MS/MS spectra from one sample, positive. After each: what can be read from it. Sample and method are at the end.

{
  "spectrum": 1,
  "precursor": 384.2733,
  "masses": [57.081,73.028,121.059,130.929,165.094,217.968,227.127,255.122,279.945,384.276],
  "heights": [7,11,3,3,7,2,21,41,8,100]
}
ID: The ion is C21H38NO5+. This scan alone may not settle the call. Estimated probability 0.93. It comes off at 151 s.
Assigned peaks: 73.028 = C3H5O2+; 227.127 = C12H19O4+; 255.122 = C13H19O5+; 384.276 = C21H38NO5+ (precursor)

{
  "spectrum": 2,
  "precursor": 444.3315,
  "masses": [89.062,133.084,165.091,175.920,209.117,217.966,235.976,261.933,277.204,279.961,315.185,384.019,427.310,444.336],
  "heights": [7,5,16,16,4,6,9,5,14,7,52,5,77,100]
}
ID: The ion is C24H46NO6+. This scan alone may not settle the call. It comes off at 152 s.

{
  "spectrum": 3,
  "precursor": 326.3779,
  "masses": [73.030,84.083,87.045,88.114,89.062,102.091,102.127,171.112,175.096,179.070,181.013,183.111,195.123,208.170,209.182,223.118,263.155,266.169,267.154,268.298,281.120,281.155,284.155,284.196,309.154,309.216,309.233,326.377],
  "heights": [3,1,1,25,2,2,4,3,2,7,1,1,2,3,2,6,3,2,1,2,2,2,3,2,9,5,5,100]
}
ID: Ion formula probably C22H48N+. It comes off at 153 s.

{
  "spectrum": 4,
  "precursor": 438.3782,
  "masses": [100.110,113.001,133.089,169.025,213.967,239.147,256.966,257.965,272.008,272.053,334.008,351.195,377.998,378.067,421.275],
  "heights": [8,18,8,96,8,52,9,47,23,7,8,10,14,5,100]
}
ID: Ion formula probably C23H52NO6+. The call may need more than this one scan. Much of the strong signal is not assigned to this ion. It comes off at 154 s.

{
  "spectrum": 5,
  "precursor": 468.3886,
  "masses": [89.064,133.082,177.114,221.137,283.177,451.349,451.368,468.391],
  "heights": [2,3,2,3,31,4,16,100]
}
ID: Ion formula probably C24H54NO7+. This scan alone may not settle the call. Estimated probability 0.76. It comes off at 155 s.
Structure candidates for C24H50O7 [M+NH4]+, most likely first: Hexaethylene glycol monododecyl ether, CCCCCCCCCCCCOCCOCCOCCOCCOCCOCCO: 0.33; none of these: 0.67
Assigned peaks: 283.177 = C12H27O7+; 468.391 = C24H54NO7+ (precursor)

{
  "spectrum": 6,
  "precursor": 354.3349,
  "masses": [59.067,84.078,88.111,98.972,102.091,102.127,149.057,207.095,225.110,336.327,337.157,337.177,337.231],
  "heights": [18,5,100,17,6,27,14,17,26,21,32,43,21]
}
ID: Neutral losses: H2O to 336.327. Low-mass fragments fit 102.127 C6H16N+, 88.111 C5H14N+. It comes off at 156 s.

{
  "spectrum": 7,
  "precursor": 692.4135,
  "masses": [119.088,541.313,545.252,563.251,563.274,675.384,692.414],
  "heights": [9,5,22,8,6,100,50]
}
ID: No annotation. It comes off at 157 s.

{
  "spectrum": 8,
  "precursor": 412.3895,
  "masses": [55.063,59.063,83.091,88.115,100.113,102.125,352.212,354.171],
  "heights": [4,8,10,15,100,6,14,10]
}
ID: Low-mass fragments fit 100.113 C6H14N+. Tentative formulas, best first: C29H50N+ (score 0.14, explains 32%). It comes off at 159 s.

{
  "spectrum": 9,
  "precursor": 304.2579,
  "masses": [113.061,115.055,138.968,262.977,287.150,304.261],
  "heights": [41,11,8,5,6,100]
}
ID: Ion formula probably C18H35NNaO+. This ion alone may not settle the call. It comes off at 162 s.

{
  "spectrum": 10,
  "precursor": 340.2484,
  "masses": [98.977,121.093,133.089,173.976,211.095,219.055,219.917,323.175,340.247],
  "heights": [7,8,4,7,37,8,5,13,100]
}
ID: Ion formula probably C19H34NO4+. This scan alone may not settle the call. It comes off at 169 s.

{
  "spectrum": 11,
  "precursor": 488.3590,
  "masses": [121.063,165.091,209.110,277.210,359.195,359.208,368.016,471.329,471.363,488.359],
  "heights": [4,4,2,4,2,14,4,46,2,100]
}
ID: Tentatively CC(C)(C)CC(C)(C)c1ccc(OCCOCCOCCOCCOCCOCCO)cc1 or a related isomer (C26H46O7, [M+NH4]+). Class: Benzene and substituted derivatives. Estimated probability 0.53. It comes off at 173 s.
Structure candidates for C26H46O7 [M+NH4]+, most likely first: CC(C)(C)CC(C)(C)c1ccc(OCCOCCOCCOCCOCCOCCO)cc1: 0.44; none of these: 0.56
Assigned peaks: 165.091 = C10H13O2+; 359.208 = C18H31O7+; 471.329 = C26H47O7+ (NH3 lost); 488.359 = C26H50NO7+ (precursor)

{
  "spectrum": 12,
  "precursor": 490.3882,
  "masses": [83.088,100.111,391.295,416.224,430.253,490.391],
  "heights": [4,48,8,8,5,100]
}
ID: Ion formula probably C30H52NO4+. Estimated probability 0.83. It comes off at 183 s.
Assigned peaks: 100.111 = C6H14N+; 490.391 = C30H52NO4+ (precursor)

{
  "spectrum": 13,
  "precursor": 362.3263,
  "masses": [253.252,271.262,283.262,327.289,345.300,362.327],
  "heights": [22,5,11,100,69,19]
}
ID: Probably MG 17:0, C20H40O4, as [M+NH4]+. Estimated probability 0.83. It comes off at 184 s.
Assigned peaks: 253.252 = C17H33O+; 271.262 = C17H35O2+ (C3H9NO2 lost); 283.262 = C18H35O2+ (C2H9NO2 lost); 327.289 = C20H39O3+ (H2O + NH3 lost); 345.300 = C20H41O4+ (NH3 lost); 362.327 = C20H44NO4+ (precursor)

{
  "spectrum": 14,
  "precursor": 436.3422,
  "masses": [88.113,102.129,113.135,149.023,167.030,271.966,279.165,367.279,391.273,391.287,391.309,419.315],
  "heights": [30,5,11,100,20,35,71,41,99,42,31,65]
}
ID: Neutral losses: C2H7N to 391.287. Low-mass fragments fit 102.129 C6H16N+, 88.113 C5H14N+. It comes off at 185 s.

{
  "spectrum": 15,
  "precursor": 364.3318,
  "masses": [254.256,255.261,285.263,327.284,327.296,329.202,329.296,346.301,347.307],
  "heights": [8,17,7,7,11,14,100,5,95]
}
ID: Ion formula probably C20H44NO4+. The selected precursor is its M+2 isotope peak. It comes off at 189 s.

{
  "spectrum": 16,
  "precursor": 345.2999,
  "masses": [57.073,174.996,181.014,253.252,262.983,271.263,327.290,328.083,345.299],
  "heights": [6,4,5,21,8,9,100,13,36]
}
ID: C20H41O4+; most likely C20H40O4 as [M+H]+. No structure assigned. This scan alone may not settle the call. Estimated probability 0.81. It comes off at 191 s.
Assigned peaks: 253.252 = C17H33O+ (C3H8O3 lost); 271.263 = C17H35O2+ (C3H6O2 lost); 327.290 = C20H39O3+ (H2O lost); 345.299 = C20H41O4+ (precursor)

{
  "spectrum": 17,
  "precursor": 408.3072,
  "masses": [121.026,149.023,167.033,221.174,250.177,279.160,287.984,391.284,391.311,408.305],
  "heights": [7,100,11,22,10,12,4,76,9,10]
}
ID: C24H42NO4+; most likely C24H38O4 as [M+NH4]+. No structure assigned. Class: Benzene and substituted derivatives. Estimated probability 0.87. It comes off at 196 s.
Structure candidates for C24H38O4 [M+NH4]+, most likely first: Bis(2-ethylhexyl) terephthalate, CCCCC(CC)COC(=O)c1ccc(C(=O)OCC(CC)CCCC)cc1: 0.30; bis(2-ethylhexyl) benzene-1,3-dicarboxylate, CCCCC(CC)COC(=O)c1cccc(C(=O)OCC(CC)CCCC)c1: 0.09; dioctyl benzene-1,4-dicarboxylate, CCCCCCCCOC(=O)c1ccc(C(=O)OCCCCCCCC)cc1: 0.06; bis(6-methylheptyl) benzene-1,3-dicarboxylate, CC(C)CCCCCOC(=O)c1cccc(C(=O)OCCCCCC(C)C)c1: 0.04; dioctyl benzene-1,3-dicarboxylate, CCCCCCCCOC(=O)c1cccc(C(=O)OCCCCCCCC)c1: 0.04; none of these: 0.47
Assigned peaks: 149.023 = C8H5O3+; 167.033 = C8H7O4+; 221.174 = C11H25O4+; 279.160 = C16H23O4+; 391.284 = C24H39O4+ (NH3 lost)

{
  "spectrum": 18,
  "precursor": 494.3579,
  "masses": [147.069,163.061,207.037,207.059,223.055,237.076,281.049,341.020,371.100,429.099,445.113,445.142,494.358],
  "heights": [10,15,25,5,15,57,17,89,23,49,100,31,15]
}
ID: Reads as siloxane background ion. Estimated probability 0.95. It comes off at 198 s.

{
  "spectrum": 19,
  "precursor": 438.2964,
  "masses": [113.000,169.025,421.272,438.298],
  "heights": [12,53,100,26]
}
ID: Neutral losses: NH3 to 421.272. Tentative formulas, best first: C21H45NO6P+ (score 0.66, explains 94%). Assuming C21H45NO6P+: main product ions: 421.272 C21H42O6P+, 169.025 C4H10O5P+, 113.000 CH6O4P+. It comes off at 199 s.

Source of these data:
Study design: Study of how chronic exercise training and an acute exercise session affect metabolic risk factors and adipose tissue in overweight adults. Adipose tissue was sampled before and one hour after a 1 h exercise session. Pooled plasma, lipid standards and experiment pools serve as controls.
Sample metadata: method: QTOF positive mode; material: lipid standards; run type: standard
Data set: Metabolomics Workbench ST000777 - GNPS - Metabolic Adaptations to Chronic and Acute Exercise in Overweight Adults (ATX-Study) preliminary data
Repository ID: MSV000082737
